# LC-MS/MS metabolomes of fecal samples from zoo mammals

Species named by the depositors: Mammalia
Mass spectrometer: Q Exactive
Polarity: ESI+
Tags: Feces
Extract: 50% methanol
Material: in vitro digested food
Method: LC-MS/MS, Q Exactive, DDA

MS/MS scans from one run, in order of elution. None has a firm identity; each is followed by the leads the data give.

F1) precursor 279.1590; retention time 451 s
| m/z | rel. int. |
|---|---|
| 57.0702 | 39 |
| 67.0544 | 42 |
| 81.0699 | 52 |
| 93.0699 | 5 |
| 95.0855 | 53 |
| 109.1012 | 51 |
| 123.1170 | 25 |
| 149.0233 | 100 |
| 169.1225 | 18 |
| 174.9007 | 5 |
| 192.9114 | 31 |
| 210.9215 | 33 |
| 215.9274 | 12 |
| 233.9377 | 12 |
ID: Tentatively Dibutyl phthalate, CCCCOC(=O)c1ccccc1C(=O)OCCCC or a related isomer (C16H22O4, [M+H]+). Class: Benzene and substituted derivatives. Estimated probability 0.64.
Peak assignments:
  57.0702: C4H9+
  67.0544: C5H7+
  81.0699: C6H9+
  93.0699: C7H9+
  95.0855: C7H11+
  109.1012: C8H13+
  123.1170: C9H15+
  149.0233: C8H5O3+
  169.1225: C10H17O2+
Structure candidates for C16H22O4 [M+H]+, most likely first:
  Dibutyl phthalate, CCCCOC(=O)c1ccccc1C(=O)OCCCC 0.64
  Diisobutyl phthalate, CC(C)COC(=O)c1ccccc1C(=O)OCC(C)C 0.06
  other 0.30

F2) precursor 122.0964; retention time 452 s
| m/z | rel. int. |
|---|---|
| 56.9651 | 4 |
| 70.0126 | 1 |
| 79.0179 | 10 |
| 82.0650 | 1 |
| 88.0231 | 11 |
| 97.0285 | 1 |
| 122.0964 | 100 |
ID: Ion formula probably C8H12N+. This spectrum alone may not be enough to confirm it.

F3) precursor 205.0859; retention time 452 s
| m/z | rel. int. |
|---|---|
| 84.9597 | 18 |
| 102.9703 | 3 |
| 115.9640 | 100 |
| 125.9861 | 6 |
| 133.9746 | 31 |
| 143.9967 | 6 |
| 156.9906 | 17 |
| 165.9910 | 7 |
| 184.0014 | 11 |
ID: Ion formula C12H13O3+; adduct and structure open. This scan alone may not settle the call. Some main peaks are unassigned, so the spectrum may be mixed.

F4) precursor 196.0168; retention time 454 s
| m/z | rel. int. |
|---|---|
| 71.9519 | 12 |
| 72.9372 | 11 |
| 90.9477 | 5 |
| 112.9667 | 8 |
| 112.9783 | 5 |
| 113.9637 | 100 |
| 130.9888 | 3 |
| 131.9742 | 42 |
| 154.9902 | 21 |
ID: Reads as inorganic or metal-containing ion. Estimated probability 0.80.

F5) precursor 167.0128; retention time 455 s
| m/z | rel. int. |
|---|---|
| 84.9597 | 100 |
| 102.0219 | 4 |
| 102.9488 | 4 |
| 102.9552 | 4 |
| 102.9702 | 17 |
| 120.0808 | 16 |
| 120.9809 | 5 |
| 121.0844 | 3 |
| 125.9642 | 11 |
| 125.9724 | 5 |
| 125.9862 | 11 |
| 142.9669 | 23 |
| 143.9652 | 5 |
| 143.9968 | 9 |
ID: Reads as inorganic or metal-containing ion. This scan alone may not settle the call. Estimated probability 0.78.

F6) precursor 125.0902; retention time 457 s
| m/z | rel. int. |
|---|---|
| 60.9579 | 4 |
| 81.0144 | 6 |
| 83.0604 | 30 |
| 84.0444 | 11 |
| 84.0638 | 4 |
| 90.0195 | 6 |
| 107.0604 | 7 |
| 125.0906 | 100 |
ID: C6H10N3+; most likely C6H9N3 as [M+H]+. No structure assigned. The selected precursor is its M+1 isotope peak. Estimated probability 0.78.

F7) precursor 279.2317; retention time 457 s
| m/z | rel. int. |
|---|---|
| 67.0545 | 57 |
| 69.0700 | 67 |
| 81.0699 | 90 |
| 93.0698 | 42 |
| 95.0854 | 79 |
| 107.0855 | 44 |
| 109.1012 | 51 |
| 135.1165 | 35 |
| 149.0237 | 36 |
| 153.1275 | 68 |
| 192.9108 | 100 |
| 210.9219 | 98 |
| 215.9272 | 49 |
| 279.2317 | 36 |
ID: Ion formula C18H31O2+; adduct and structure open. Class: Fatty Acyls. Estimated probability 1.00.
Peak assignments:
  67.0545: C5H7+
  69.0700: C5H9+
  81.0699: C6H9+
  93.0698: C7H9+
  95.0854: C7H11+
  107.0855: C8H11+
  109.1012: C8H13+
  135.1165: C10H15+
  153.1275: C10H17O+
  279.2317: precursor

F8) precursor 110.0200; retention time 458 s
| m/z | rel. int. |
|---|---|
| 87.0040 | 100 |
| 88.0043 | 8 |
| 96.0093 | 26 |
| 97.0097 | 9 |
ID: Likely magnesium adduct ion: MgC2H4N3O+. This scan alone may not settle the call. Estimated probability 0.90.

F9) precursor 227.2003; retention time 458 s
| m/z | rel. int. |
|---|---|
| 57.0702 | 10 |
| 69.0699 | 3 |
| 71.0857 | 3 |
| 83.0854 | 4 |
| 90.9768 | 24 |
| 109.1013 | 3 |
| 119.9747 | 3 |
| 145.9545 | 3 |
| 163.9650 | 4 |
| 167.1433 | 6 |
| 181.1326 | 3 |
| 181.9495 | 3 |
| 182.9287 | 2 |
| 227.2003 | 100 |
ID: Small ions: 167.1433 C11H19O+, 109.1013 C8H13+, 83.0854 C6H11+, 71.0857 C5H11+, 69.0699 C5H9+, 57.0702 C4H9+.

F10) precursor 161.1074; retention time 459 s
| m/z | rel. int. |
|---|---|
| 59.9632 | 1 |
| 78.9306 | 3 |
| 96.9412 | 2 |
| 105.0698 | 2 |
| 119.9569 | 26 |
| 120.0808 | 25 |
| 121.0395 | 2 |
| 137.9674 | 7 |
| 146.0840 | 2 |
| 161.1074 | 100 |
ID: Ion formula probably C10H13N2+. This spectrum alone may not be enough to confirm it.

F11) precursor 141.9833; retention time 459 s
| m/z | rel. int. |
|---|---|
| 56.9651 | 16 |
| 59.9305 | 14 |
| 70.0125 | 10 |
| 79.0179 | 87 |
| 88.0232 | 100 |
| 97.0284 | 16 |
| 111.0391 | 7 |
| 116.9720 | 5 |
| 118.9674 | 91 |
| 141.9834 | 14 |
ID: Reads as inorganic or metal-containing ion. This scan alone may not settle the call. Estimated probability 0.78.

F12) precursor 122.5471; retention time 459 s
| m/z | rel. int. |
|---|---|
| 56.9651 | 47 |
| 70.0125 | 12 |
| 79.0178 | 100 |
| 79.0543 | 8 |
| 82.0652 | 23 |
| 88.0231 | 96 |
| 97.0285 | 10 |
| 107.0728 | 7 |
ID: Unassigned.

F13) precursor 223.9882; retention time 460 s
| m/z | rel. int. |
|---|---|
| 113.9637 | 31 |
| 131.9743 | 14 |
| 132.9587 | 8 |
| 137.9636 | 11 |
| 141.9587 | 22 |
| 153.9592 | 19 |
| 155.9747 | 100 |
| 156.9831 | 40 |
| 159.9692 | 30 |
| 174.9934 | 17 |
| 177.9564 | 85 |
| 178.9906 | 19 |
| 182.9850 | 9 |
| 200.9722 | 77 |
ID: Reads as inorganic or metal-containing ion. Estimated probability 0.80.

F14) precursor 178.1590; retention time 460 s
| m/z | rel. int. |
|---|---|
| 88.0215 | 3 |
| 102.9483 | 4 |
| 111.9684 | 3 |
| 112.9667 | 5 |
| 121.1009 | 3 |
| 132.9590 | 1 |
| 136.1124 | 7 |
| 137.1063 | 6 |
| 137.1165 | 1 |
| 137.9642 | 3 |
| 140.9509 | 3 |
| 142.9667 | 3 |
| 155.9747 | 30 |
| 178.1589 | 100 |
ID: Ion formula probably C12H20N+. This ion alone may not settle the call.

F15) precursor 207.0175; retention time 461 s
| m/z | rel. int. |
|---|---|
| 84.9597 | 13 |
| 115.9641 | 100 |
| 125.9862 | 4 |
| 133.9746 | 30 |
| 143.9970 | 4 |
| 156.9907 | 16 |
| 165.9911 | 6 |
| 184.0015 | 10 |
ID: Reads as inorganic or metal-containing ion. Estimated probability 0.80.

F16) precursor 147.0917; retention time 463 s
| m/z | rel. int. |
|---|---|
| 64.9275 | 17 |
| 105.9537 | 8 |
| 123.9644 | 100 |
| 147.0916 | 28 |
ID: Reads as inorganic or metal-containing ion. Estimated probability 0.80.

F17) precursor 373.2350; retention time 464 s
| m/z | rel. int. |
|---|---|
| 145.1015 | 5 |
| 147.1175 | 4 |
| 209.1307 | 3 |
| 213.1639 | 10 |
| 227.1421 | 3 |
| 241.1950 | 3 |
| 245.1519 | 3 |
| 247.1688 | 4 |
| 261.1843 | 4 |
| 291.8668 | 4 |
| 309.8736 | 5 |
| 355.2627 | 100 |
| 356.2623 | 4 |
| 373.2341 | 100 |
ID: Ion formula probably C21H34NaO4+. This ion alone may not settle the call.

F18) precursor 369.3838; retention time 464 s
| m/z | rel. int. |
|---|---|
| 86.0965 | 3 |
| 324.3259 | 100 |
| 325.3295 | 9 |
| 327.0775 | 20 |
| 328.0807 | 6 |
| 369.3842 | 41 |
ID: [M+H]+ of C23H48N2O; probably Stearamidopropyl dimethylamine, CCCCCCCCCCCCCCCCCC(=O)NCCCN(C)C or a near isomer. Class: Fatty Acyls. Estimated probability 0.77.
Peak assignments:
  324.3259: C21H42NO+ loss of C2H7N
  369.3842: precursor
Structure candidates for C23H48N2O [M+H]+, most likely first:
  Stearamidopropyl dimethylamine, CCCCCCCCCCCCCCCCCC(=O)NCCCN(C)C 0.77
  N-[3-(dimethylamino)propyl]-16-methylheptadecanamide, CC(C)CCCCCCCCCCCCCCC(=O)NCCCN(C)C 0.03
  other 0.20

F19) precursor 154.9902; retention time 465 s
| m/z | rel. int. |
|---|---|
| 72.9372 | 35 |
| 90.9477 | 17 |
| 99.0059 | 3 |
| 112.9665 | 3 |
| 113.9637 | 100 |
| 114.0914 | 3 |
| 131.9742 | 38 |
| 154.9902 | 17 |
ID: Reads as inorganic or metal-containing ion. Estimated probability 0.80.

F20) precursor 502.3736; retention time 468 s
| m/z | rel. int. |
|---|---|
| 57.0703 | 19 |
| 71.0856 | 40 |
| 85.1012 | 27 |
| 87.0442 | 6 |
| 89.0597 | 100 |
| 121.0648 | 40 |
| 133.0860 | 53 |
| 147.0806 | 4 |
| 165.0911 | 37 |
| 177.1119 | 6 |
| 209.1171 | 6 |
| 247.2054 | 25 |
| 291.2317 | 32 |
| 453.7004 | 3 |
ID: Tentatively CCCCCCCCCc1ccc(OCCOCCOCCOCCOCCOCCO)cc1 or a related isomer (C27H48O7, [M+NH4]+). Class: Phenol ethers. Estimated probability 0.52.
Peak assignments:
  57.0703: C4H9+
  71.0856: C5H11+
  85.1012: C6H13+
  87.0442: C4H7O2+
  121.0648: C8H9O+
  147.0806: C10H11O+
  165.0911: C10H13O2+
  209.1171: C12H17O3+
  247.2054: C17H27O+
Structure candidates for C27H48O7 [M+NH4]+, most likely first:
  CCCCCCCCCc1ccc(OCCOCCOCCOCCOCCOCCO)cc1 0.41
  CCCCCCC(C)(C)c1ccc(OCCOCCOCCOCCOCCOCCO)cc1 0.15
  CCCCCCCCCc1ccccc1OCCOCCOCCOCCOCCOCCO 0.05
  other 0.39

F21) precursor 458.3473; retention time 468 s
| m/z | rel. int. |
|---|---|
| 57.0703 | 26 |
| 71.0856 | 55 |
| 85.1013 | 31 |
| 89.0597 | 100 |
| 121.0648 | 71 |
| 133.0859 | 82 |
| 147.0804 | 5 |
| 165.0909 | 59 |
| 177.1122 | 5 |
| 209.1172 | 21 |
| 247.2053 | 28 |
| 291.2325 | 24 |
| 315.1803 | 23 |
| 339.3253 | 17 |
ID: Tentatively CCCCCCCCCc1ccc(OCCOCCOCCOCCOCCO)cc1 or a related isomer (C25H44O6, [M+NH4]+). Class: Benzene and substituted derivatives. Estimated probability 0.51.
Peak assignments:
  57.0703: C4H9+
  71.0856: C5H11+
  85.1013: C6H13+
  121.0648: C8H9O+
  147.0804: C10H11O+
  165.0909: C10H13O2+
  209.1172: C12H17O3+
  247.2053: C17H27O+
  315.1803: C16H27O6+
  339.3253: C22H43O2+
Structure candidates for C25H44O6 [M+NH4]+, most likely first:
  CCCCCCCCCc1ccc(OCCOCCOCCOCCOCCO)cc1 0.17
  CCCCCCC(C)(C)c1ccc(OCCOCCOCCOCCOCCO)cc1 0.13
  other 0.70

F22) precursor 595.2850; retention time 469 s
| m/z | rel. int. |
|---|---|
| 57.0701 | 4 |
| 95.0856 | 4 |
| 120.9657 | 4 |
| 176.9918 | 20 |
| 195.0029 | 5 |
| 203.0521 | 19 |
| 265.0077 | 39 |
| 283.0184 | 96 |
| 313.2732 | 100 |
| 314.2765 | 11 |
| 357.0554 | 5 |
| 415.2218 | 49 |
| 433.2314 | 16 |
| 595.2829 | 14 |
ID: Probably LPI 16:0, C25H49O12P, as [M+Na]+. Estimated probability 0.84.
Peak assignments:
  176.9918: C3H7NaO5P+
  195.0029: C3H9NaO6P+
  203.0521: C6H12NaO6+
  265.0077: C6H11NaO8P+
  283.0184: C6H13NaO9P+
  313.2732: C19H37O3+
  357.0554: C9H19NaO11P+
  415.2218: C19H37NaO6P+
  433.2314: C19H39NaO7P+
  595.2829: precursor

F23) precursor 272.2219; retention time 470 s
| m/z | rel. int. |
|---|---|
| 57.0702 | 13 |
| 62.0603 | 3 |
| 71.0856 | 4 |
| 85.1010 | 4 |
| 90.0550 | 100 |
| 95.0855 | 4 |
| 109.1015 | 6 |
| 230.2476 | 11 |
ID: A weak lead: FA 12:0 amide of alanine, C15H29NO3, [M+H]+. Estimated probability 0.90.
Peak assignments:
  57.0702: C4H9+
  71.0856: C5H11+
  90.0550: C3H8NO2+
  95.0855: C7H11+
  109.1015: C8H13+

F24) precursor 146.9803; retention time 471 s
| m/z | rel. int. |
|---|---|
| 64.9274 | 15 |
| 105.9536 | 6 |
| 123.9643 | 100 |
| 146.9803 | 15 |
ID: Likely magnesium adduct ion: MgC2H4N2O2Cl+. Estimated probability 0.69.

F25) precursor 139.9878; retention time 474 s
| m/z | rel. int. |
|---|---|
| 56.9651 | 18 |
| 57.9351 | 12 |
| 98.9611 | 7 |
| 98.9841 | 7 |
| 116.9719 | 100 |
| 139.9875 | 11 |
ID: Reads as inorganic or metal-containing ion. Estimated probability 0.80.

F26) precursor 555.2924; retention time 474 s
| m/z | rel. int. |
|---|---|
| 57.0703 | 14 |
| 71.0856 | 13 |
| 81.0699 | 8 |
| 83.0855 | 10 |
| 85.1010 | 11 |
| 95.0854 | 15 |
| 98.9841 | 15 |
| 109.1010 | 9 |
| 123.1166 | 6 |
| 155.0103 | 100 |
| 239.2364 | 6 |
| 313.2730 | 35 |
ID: Probably LPI 16:0, C25H49O12P, as [M+H-H2O]+. Estimated probability 0.83.
Peak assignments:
  57.0703: C4H9+
  71.0856: C5H11+
  81.0699: C6H9+
  83.0855: C6H11+
  85.1010: C6H13+
  95.0854: C7H11+
  98.9841: H4O4P+
  109.1010: C8H13+
  123.1166: C9H15+
  155.0103: C3H8O5P+
  239.2364: C16H31O+
  313.2730: C19H37O3+

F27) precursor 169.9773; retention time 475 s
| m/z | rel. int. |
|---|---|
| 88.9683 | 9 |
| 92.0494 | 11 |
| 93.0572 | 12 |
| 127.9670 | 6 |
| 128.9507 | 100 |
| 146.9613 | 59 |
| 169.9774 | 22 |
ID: Reads as inorganic or metal-containing ion. Estimated probability 0.80.

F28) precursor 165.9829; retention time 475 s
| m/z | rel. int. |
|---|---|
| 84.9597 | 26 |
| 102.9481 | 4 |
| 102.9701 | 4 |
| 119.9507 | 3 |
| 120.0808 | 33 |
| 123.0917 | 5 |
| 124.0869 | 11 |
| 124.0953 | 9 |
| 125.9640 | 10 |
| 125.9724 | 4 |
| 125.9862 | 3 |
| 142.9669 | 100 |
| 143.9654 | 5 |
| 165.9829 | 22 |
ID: Reads as inorganic or metal-containing ion. Estimated probability 0.80.

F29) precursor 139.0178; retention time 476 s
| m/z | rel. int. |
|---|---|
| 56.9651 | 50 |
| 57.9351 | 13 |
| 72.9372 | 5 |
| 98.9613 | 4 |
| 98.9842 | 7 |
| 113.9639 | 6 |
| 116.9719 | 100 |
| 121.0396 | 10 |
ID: Reads as inorganic or metal-containing ion. Estimated probability 0.80.
